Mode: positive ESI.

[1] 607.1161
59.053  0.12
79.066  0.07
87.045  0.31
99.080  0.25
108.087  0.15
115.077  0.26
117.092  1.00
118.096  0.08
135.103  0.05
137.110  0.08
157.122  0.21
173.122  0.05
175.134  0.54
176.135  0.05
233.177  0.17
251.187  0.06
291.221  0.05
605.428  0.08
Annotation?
Low-mass fragments fit 87.045 C4H7O2+. Retention time: 639 s.

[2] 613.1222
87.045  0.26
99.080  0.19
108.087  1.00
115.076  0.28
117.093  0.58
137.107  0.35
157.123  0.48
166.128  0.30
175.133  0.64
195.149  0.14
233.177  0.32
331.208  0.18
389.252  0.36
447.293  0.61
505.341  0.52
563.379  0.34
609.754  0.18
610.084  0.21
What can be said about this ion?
Low-mass fragments fit 87.045 C4H7O2+. Retention time: 638 s.

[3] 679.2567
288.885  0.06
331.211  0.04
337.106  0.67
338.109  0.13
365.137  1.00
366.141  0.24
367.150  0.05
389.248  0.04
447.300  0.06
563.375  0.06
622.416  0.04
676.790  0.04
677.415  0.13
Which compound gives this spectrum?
Formula candidates: C40H39O10+ 0.14. Retention time: 671 s.

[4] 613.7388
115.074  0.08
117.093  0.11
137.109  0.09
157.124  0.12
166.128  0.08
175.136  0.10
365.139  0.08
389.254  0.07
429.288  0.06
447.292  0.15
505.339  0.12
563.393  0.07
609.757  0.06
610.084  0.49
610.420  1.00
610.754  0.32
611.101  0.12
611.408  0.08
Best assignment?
Low-mass fragments fit 157.124 C9H17O2+, 137.109 C8H13N2+. Retention time: 632 s.

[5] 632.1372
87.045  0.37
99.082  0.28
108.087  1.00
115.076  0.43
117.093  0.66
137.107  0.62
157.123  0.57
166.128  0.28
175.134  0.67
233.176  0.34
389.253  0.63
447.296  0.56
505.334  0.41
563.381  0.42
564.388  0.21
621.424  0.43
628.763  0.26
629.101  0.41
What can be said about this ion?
Low-mass fragments fit 117.093 C6H13O2+, 87.045 C4H7O2+. Retention time: 654 s.

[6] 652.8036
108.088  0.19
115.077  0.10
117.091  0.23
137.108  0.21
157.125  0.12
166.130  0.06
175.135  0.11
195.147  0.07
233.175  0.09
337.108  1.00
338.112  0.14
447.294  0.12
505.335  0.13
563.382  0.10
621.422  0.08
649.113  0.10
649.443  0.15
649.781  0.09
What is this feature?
Low-mass fragments fit 137.108 C8H13N2+, 115.077 C6H11O2+. Retention time: 666 s.

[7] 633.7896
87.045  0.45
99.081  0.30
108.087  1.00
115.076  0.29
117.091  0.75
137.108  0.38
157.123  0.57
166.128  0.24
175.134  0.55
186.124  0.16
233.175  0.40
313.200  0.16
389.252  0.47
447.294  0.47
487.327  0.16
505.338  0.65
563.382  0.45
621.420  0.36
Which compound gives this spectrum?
Low-mass fragments fit 137.108 C8H13N2+, 87.045 C4H7O2+. Retention time: 655 s.

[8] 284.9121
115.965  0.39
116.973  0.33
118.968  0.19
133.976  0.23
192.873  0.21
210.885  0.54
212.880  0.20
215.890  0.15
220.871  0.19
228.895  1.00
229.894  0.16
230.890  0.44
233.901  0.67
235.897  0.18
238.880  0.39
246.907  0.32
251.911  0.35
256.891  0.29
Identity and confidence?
Likely inorganic or metal-containing ion. Retention time: 653 s.

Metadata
Organism: Homo sapiens
Mass spectrometer: maXis
Preparation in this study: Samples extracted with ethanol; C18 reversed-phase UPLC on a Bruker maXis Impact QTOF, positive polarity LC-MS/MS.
Material: skin swab
Clinical group: healthy late preterm infant
Method: C18 RP-UPLC maXis Impact positive mode
